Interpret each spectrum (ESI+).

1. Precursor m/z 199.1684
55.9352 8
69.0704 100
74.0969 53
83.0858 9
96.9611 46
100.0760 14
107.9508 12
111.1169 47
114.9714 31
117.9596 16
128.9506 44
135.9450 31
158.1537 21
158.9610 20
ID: Ion formula C12H23O2+; adduct and structure open. This scan alone may not settle the call. Some main peaks are unassigned, so the spectrum may be mixed. Eluted at 9.1 min.

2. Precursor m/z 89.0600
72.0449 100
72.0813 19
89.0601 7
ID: Ion formula probably C4H9O2+. This scan alone may not settle the call. Some main peaks are unassigned, so the spectrum may be mixed. Eluted at 9.4 min.

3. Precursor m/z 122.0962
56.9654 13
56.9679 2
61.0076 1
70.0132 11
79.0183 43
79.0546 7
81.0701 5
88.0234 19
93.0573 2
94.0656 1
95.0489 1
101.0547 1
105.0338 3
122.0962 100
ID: Ion formula C8H12N+; adduct and structure open. This scan alone may not settle the call. Eluted at 9.4 min.

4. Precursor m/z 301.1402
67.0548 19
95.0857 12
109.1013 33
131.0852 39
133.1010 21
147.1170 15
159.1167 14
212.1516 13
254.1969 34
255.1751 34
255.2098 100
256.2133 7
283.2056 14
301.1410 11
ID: Ion formula probably C16H22NaO4+. Eluted at 9.3 min.

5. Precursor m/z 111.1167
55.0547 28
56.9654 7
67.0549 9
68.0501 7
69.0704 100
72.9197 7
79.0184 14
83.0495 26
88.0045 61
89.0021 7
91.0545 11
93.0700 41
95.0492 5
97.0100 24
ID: Ion formula C8H15+; adduct and structure open. May be an in-source fragment. Eluted at 9.2 min.

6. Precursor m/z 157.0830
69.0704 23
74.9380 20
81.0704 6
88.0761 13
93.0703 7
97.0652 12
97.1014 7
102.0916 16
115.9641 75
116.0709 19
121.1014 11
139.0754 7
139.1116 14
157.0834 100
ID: Ion formula probably C6H14NaO3+. Another ion of the same compound would help confirm this. Some main peaks are unassigned, so the spectrum may be mixed. Eluted at 9.5 min.

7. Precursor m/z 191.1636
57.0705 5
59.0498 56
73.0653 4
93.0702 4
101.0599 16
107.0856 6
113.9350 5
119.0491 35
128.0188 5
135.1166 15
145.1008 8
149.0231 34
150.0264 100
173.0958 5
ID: Ion formula probably C10H23O3+. Some main peaks are unassigned, so the spectrum may be mixed. Eluted at 9.3 min.

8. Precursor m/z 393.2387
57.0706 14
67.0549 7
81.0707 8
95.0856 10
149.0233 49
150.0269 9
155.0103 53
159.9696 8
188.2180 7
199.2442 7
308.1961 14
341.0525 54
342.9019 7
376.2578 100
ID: Ion formula probably C19H38O6P+. Some main peaks are unassigned, so the spectrum may be mixed. Eluted at 9.5 min.

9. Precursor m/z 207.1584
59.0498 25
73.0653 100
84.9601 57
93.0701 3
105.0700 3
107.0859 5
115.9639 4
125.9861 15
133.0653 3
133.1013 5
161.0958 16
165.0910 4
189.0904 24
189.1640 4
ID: Ion formula probably C10H23O4+. (p = 0.57). Eluted at 9.4 min.
Assigned peaks: 107.0859 = C8H11+; 73.0653 = C4H9O+; 59.0498 = C3H7O+
Ranked candidates for C10H22O4 [M+H]+: COCC(C)OCC(C)OCC(C)O: 0.19; something else: 0.81

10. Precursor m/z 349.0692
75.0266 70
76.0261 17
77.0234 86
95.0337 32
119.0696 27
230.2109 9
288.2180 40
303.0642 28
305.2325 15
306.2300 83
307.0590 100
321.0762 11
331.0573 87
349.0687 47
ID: Ion C20H13O6+, likely [M+H]+ of C20H12O6; structure open. Eluted at 9.3 min.

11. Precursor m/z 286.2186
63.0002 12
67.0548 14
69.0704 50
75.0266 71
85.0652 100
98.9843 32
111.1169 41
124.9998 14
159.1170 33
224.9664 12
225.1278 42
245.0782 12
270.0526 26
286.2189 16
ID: Ranked ion formulas (unconfirmed): C16H32NOS+ 0.52. The first would be C16H31NOS as [M+H]+. Under C16H32NOS+: fragment formulas: 111.1169 C8H15+, 85.0652 C5H9O+, 75.0266 C3H7S+, 69.0704 C5H9+, 67.0548 C5H7+. Eluted at 9.5 min.

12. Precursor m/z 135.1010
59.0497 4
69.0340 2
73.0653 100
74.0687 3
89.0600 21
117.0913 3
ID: [M+H]+ of C6H14O3, probably 2-(2-Ethoxyethoxy)ethanol, CCOCCOCCO. Likely class: Organooxygen compounds. (p = 0.80). Eluted at 9.5 min.
Assigned peaks: 89.0600 = C4H9O2+ loss of C2H6O; 73.0653 = C4H9O+ (piece *CCOCC)
Ranked candidates for C6H14O3 [M+H]+: 2-(2-Ethoxyethoxy)ethanol, CCOCCOCCO: 0.80; something else: 0.20

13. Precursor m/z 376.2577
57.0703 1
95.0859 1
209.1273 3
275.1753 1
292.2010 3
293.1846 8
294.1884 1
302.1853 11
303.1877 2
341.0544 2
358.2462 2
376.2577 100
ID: [M+H]+ of C21H33N3O3, probably CC(C)(C)C(=O)Nc1cc(NC(=O)C(C)(C)C)cc(NC(=O)C(C)(C)C)c1. Likely class: Benzene and substituted derivatives. (p = 0.76). Eluted at 9.2 min.
Assigned peaks: 376.2577 = C21H34N3O3+ (precursor); 302.1853 = C17H24N3O2+ loss of C4H10O; 293.1846 = C16H25N2O3+ loss of C5H9N; 292.2010 = C16H26N3O2+ (piece *Nc1cc(NC(=O)C(C)(C)C)cc(NC(=O)C(C)(C)C)c1); 275.1753 = C16H23N2O2+ (piece *c1cc(NC(=O)C(C)(C)C)cc(NC(=O)C(C)(C)C)c1); 209.1273 = C11H17N2O2+; 95.0859 = C7H11+; 57.0703 = C4H9+ (piece *C(C)(C)C)
Ranked candidates for C21H33N3O3 [M+H]+: CC(C)(C)C(=O)Nc1cc(NC(=O)C(C)(C)C)cc(NC(=O)C(C)(C)C)c1: 0.76; something else: 0.24

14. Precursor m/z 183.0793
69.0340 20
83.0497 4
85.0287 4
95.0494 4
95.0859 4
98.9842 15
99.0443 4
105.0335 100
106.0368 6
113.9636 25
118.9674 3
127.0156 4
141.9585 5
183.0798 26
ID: [M+H]+ of C13H10O, probably Benzophenone, O=C(c1ccccc1)c1ccccc1. Likely class: Benzene and substituted derivatives. (p = 0.80). Eluted at 9.3 min.
Assigned peaks: 183.0798 = C13H11O+ (precursor); 105.0335 = C7H5O+ benzoyl; 83.0497 = C5H7O+; 69.0340 = C4H5O+
Ranked candidates for C13H10O [M+H]+: Benzophenone, O=C(c1ccccc1)c1ccccc1: 0.80; 1-phenylhepta-3,5-diyn-1-one, CC#CC#CCC(=O)c1ccccc1: 0.04; something else: 0.16

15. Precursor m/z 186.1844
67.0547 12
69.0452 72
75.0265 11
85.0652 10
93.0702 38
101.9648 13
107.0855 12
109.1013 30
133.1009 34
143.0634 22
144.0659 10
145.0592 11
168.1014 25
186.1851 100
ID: Ion C11H24NO+, likely [M+NH4]+ of C11H20O; structure open. Eluted at 9.3 min.

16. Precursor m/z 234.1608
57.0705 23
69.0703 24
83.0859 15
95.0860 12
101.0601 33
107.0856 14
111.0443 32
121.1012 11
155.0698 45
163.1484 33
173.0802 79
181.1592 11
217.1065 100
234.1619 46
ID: By mass alone: 163.1484 C12H19+, 121.1012 C9H13+, 107.0856 C8H11+, 95.0860 C7H11+, 83.0859 C6H11+, 69.0703 C5H9+, 57.0705 C4H9+. Eluted at 9.3 min.

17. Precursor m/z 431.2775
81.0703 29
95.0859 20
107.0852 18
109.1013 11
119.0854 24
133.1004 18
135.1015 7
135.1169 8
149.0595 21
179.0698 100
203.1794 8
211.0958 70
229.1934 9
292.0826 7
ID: Ion formula probably C26H39O5+. (p = 0.57). Eluted at 9.4 min.
Assigned peaks: 211.0958 = C11H15O4+; 203.1794 = C15H23+; 179.0698 = C10H11O3+; 149.0595 = C9H9O2+; 135.1169 = C10H15+; 135.1015 = C6H15O3+; 133.1004 = C10H13+; 119.0854 = C9H11+; 109.1013 = C8H13+; 107.0852 = C8H11+; 95.0859 = C7H11+; 81.0703 = C6H9+

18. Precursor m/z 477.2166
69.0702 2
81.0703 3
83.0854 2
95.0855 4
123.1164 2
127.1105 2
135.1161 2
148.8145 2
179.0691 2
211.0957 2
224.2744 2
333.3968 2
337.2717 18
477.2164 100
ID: Ion formula probably C19H33N4O10+. The call may need more than this one scan. Eluted at 9.2 min.

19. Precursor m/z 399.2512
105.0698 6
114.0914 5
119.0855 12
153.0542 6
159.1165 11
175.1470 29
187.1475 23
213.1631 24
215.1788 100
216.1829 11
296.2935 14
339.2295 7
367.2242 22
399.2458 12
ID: Ion C25H35O4+, likely [M+H]+ of C25H34O4; structure open. (p = 0.84). Eluted at 9.2 min.
Assigned peaks: 367.2242 = C24H31O3+ loss of CH4O; 339.2295 = C23H31O2+ loss of C2H4O2; 215.1788 = C16H23+; 213.1631 = C16H21+; 187.1475 = C14H19+; 175.1470 = C13H19+; 159.1165 = C12H15+; 153.0542 = C8H9O3+; 119.0855 = C9H11+; 105.0698 = C8H9+

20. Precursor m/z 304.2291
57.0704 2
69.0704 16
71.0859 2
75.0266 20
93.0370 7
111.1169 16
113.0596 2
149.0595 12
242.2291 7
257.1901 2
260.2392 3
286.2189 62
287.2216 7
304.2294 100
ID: Ranked ion formulas (unconfirmed): C16H34NO2S+ 0.55. The first would be C16H33NO2S as [M+H]+. Under C16H34NO2S+: assigned ions: 286.2189 C16H32NOS+, 260.2392 C15H34NS+, 111.1169 C8H15+, 93.0370 C3H9OS+, 75.0266 C3H7S+, 69.0704 C5H9+. Mass differences fit H2O to 286.2189. Eluted at 9.4 min.

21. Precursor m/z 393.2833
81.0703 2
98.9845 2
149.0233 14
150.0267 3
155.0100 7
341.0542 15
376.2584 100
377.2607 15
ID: Ion formula probably C21H37N4O3+. (p = 0.64). Eluted at 9.3 min.
Assigned peaks: 376.2584 = C21H34N3O3+ loss of NH3; 149.0233 = C8H5O3+
Ranked candidates for C21H33N3O3 [M+NH4]+: CC(C)(C)C(=O)Nc1cc(NC(=O)C(C)(C)C)cc(NC(=O)C(C)(C)C)c1: 0.25; something else: 0.75

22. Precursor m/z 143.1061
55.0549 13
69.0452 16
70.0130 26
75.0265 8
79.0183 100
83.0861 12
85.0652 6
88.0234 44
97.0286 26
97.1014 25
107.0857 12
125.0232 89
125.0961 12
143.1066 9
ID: Ion C8H15O2+, likely [M+H]+ of C8H14O2; structure open. Some main peaks are unassigned, so the spectrum may be mixed. Eluted at 9.4 min.

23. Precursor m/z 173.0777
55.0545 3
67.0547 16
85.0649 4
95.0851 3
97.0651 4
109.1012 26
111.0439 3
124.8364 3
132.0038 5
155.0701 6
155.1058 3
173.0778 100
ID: Ion formula probably C6H14NaO4+. Eluted at 9.4 min.

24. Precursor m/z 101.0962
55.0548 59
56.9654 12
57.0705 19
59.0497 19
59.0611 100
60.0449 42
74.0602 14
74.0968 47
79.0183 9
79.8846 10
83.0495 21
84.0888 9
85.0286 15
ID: Ion C6H13O+, likely [M+H]+ of C6H12O; structure open. Eluted at 9.3 min.

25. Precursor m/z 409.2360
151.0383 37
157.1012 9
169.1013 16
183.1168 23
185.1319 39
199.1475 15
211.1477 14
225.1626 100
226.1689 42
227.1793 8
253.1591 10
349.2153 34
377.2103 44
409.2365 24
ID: Ion formula probably C26H33O4+. (p = 0.77). Eluted at 9.2 min.
Assigned peaks: 409.2365 = C26H33O4+ (precursor); 377.2103 = C25H29O3+ loss of CH4O; 349.2153 = C24H29O2+ loss of C2H4O2; 253.1591 = C18H21O+; 227.1793 = C17H23+; 225.1626 = C17H21+; 211.1477 = C16H19+; 199.1475 = C15H19+; 185.1319 = C14H17+; 183.1168 = C14H15+; 169.1013 = C13H13+; 157.1012 = C12H13+; 151.0383 = C8H7O3+

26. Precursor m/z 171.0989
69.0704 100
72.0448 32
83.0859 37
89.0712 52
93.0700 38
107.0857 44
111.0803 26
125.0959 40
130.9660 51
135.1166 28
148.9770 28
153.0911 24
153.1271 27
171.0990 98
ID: Unknown. Eluted at 9.2 min.

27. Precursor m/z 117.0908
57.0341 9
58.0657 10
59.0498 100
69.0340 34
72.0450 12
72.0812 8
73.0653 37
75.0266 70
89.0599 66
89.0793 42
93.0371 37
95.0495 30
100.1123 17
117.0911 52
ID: Ion formula C6H13O2+; adduct and structure open. This scan alone may not settle the call. (p = 0.95). Eluted at 9.4 min.
Assigned peaks: 117.0911 = C6H13O2+ (precursor); 89.0599 = C4H9O2+ loss of C2H4; 73.0653 = C4H9O+ loss of C2H4O; 69.0340 = C4H5O+ loss of C2H8O; 59.0498 = C3H7O+ loss of C3H6O; 57.0341 = C3H5O+ loss of C3H8O

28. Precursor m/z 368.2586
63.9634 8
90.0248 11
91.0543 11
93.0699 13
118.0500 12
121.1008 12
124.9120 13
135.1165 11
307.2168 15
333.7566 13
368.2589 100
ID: Ion formula probably C24H34NO2+. This scan alone may not settle the call. Eluted at 9.3 min.

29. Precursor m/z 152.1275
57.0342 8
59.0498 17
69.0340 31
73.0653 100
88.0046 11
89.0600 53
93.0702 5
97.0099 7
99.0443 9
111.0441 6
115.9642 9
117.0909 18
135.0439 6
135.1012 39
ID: [M+NH4]+ of C6H14O3, probably 2-(2-Ethoxyethoxy)ethanol, CCOCCOCCO. Likely class: Organooxygen compounds. (p = 0.77). Eluted at 9.4 min.
Assigned peaks: 135.1012 = C6H15O3+ loss of NH3; 117.0909 = C6H13O2+ loss of H2O + NH3; 89.0600 = C4H9O2+ loss of C2H9NO; 73.0653 = C4H9O+ (piece *CCOCC); 69.0340 = C4H5O+ loss of C2H13NO2; 59.0498 = C3H7O+ loss of C3H11NO2; 57.0342 = C3H5O+ loss of C3H13NO2
Ranked candidates for C6H14O3 [M+NH4]+: 2-(2-Ethoxyethoxy)ethanol, CCOCCOCCO: 0.77; something else: 0.23

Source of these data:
The study covers: Bacteria, Fungi
MS platform: Q Exactive Plus
Sample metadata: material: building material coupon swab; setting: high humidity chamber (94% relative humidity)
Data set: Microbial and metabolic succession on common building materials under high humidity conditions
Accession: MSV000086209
